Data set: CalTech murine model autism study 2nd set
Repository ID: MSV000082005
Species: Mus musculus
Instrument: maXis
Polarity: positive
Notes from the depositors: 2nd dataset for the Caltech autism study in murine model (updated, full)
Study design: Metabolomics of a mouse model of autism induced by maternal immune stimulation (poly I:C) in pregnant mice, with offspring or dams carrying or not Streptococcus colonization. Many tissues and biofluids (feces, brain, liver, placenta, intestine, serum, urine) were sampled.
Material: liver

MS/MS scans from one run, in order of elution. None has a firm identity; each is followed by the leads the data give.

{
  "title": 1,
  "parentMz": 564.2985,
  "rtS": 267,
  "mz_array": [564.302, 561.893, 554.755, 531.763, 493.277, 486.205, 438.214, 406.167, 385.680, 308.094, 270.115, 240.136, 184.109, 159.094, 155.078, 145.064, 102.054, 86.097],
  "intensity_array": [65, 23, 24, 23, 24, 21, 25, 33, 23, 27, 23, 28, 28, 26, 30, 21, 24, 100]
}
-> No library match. Formula: undetermined. Low-mass fragments fit 86.097 C5H12N+. Often a marker: 86.097 (leucine or isoleucine immonium); isomers are possible.

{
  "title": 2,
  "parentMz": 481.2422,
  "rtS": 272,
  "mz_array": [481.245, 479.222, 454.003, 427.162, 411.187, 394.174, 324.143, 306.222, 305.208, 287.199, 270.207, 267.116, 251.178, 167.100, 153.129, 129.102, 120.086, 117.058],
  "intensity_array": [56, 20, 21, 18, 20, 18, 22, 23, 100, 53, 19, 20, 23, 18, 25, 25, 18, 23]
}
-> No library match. Formula: undetermined. Mass differences fit C6H8O6 to 305.208. Low-mass fragments fit 153.129 C10H17O+.

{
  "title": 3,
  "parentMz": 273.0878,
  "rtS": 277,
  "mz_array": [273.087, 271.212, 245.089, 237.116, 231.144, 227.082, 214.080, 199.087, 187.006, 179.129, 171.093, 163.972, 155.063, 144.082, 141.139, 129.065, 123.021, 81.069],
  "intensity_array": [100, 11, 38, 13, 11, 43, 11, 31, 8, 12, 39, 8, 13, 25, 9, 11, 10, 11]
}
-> Likely formula C14H12N2O4 ([M+H]+, ion C14H13N2O4+).

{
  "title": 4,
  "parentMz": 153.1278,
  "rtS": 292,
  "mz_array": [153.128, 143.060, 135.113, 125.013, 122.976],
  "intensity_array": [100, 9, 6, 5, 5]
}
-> Likely formula C10H16O ([M+H]+, ion C10H17O+).

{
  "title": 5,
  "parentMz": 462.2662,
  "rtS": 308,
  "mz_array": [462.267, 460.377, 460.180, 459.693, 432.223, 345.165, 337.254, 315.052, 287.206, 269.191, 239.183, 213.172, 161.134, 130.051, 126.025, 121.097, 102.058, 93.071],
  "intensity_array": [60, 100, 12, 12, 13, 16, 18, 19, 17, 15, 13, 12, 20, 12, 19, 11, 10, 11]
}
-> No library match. Formula: undetermined. Low-mass fragments fit 161.134 C12H17+, 130.051 C5H8NO3+, 121.097 C4H13N2O2+, 93.071 C7H9+.

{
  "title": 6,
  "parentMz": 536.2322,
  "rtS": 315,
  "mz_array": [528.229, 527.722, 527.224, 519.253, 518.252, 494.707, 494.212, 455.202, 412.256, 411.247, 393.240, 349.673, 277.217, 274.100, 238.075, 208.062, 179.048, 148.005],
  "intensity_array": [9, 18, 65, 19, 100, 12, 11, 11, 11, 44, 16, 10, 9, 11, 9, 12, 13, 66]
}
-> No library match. Formula: undetermined.

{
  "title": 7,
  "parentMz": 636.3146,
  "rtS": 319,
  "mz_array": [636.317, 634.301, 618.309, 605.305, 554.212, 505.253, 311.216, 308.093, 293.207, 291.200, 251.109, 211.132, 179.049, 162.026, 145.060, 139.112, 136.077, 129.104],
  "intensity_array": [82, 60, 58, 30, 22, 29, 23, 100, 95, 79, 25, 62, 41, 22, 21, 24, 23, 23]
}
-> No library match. Formula: undetermined. Mass differences fit H2O to 618.309. Low-mass fragments fit 136.077 C8H10NO+, 129.104 C6H13N2O+. Often a marker: 136.077 (tyrosine immonium); isomers are possible.

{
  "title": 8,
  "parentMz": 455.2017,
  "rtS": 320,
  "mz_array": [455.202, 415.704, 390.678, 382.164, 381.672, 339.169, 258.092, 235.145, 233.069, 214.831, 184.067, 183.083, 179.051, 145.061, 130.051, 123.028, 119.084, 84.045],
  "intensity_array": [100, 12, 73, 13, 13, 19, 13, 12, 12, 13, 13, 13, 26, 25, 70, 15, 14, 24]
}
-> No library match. Formula: undetermined. Low-mass fragments fit 130.051 C5H8NO3+, 84.045 C4H6NO+. Often a marker: 84.045 (glutamate or glutamine fragment); isomers are possible.

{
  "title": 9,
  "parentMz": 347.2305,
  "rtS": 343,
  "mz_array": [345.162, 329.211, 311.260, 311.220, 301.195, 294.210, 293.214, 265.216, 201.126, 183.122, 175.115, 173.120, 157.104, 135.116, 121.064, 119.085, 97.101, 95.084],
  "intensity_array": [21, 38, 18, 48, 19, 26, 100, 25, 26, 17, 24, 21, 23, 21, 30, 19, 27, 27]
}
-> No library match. Formula: undetermined. Low-mass fragments fit 97.101 C7H13+.

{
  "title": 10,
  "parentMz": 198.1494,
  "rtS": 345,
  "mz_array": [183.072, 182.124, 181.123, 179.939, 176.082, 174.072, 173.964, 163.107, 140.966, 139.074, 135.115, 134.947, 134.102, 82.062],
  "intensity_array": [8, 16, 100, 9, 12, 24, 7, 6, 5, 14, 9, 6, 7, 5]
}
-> Tentative composition C11H20NO2+. This ion alone may not settle the call.
Peaks:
  181.123: C11H17O2+

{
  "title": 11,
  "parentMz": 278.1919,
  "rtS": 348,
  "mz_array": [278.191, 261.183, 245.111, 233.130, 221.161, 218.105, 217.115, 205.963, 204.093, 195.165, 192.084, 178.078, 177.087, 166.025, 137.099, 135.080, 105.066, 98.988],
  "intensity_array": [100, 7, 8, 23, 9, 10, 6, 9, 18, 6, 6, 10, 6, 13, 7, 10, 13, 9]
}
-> Tentative composition C20H24N+. A better scan would help confirm this.

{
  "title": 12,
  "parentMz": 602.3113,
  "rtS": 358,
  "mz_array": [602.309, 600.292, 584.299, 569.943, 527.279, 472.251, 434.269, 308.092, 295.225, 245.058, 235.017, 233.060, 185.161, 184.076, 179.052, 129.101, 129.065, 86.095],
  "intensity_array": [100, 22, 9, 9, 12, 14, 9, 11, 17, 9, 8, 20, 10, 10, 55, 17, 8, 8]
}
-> Tentative composition C28H48N3O9S+.
Peaks:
  129.065: C5H9N2O2+
  235.017: C10H7N2O3S+
  295.225: C13H31N2O5+
  527.279: C26H43N2O7S+
  584.299: C28H46N3O8S+
  602.309: C28H48N3O9S+ precursor

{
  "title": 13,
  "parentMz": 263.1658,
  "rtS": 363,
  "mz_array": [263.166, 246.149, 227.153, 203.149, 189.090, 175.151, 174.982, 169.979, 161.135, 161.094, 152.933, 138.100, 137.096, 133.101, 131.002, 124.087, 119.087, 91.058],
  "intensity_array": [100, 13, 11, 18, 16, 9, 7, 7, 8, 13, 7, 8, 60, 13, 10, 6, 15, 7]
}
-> Tentative composition C16H23O3+.

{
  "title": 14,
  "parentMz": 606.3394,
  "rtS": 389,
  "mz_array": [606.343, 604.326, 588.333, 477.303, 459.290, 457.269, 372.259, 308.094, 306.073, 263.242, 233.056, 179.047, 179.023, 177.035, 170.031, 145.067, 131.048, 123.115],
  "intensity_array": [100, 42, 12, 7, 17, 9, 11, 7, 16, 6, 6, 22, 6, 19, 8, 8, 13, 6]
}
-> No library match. Formula: undetermined. Mass differences fit H2O to 588.333.

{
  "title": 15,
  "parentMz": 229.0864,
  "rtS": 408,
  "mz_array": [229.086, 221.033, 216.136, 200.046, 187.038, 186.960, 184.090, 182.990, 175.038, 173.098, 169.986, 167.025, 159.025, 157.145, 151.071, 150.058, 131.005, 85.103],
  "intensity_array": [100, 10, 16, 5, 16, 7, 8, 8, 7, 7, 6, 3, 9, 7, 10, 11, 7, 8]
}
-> Tentative composition C14H13O3+.

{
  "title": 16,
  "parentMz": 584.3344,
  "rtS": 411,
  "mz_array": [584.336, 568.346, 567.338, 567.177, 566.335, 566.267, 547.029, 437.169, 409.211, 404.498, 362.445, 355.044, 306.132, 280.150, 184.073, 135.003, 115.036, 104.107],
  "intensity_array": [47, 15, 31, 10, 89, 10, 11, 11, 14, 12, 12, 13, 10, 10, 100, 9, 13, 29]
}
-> Tentative composition C30H51NO8P+.

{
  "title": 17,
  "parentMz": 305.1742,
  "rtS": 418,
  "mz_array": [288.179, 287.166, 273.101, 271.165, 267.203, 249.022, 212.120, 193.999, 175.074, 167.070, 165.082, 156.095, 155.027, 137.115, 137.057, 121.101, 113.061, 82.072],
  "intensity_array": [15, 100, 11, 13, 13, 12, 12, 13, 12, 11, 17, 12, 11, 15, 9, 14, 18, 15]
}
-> Tentative composition C18H25O4+.
Peaks:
  113.061: C6H9O2+
  121.101: C9H13+
  156.095: C12H12+•
  167.070: C9H11O3+
  212.120: C15H16O+•
  287.166: C18H23O3+

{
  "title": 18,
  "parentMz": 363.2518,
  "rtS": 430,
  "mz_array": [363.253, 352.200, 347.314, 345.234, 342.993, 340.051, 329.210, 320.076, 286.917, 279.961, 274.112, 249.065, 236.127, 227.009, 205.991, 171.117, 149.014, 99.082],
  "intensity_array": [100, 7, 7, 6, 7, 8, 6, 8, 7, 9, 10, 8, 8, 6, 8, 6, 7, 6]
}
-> Tentative composition C20H36NaO4+. This ion alone may not settle the call.

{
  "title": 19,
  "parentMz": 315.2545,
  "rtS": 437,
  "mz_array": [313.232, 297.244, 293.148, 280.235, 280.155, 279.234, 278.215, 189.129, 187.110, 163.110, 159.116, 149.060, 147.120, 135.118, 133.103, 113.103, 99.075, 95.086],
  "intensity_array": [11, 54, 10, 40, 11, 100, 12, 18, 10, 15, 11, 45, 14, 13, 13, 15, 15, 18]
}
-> Tentative composition C18H35O4+.

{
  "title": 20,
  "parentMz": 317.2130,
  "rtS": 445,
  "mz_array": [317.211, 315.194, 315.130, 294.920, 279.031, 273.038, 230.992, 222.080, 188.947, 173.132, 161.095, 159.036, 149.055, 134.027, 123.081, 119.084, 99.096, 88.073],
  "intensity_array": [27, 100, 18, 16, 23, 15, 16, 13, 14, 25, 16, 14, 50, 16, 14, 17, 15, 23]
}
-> Tentative composition C20H29O3+.

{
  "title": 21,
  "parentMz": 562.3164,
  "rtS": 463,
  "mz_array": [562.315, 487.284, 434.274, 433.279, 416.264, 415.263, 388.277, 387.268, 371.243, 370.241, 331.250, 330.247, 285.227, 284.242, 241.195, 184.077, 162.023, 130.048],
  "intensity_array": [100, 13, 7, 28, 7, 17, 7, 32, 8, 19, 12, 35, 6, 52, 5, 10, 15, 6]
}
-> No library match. Formula: undetermined. Mass differences fit C2H5NO2 to 487.284.

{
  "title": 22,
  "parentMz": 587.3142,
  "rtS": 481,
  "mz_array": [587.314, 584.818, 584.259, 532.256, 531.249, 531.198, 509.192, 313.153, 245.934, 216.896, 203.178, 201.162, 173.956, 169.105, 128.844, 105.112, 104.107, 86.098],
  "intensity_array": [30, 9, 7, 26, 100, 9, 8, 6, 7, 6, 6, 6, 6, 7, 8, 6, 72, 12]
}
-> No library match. Formula: undetermined. Low-mass fragments fit 104.107 C5H14NO+, 86.098 C5H12N+. Often a marker: 104.107 (choline); isomers are possible.

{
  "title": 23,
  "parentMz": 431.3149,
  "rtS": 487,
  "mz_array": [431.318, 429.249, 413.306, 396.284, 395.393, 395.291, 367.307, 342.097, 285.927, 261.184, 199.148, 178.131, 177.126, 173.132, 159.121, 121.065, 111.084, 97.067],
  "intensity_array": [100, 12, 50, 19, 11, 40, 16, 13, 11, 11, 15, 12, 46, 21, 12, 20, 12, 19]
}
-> Ion formula C27H43O4+; adduct and structure open.

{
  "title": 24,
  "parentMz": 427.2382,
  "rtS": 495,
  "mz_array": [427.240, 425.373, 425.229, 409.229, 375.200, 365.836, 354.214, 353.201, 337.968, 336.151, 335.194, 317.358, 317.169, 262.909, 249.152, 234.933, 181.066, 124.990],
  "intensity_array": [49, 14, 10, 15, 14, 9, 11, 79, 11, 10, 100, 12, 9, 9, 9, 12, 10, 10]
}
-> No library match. Ranked ion formulas (unconfirmed): C20H35N4O4S+ (66% of fragment height). Mass differences fit H2O to 409.229.

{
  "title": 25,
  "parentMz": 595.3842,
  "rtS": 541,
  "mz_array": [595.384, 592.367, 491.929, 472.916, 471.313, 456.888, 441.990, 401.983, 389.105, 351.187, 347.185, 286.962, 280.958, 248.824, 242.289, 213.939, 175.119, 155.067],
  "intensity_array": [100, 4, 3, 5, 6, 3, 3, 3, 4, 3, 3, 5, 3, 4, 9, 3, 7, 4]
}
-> Tentative composition C31H56NaO9+. This ion alone may not settle the call.
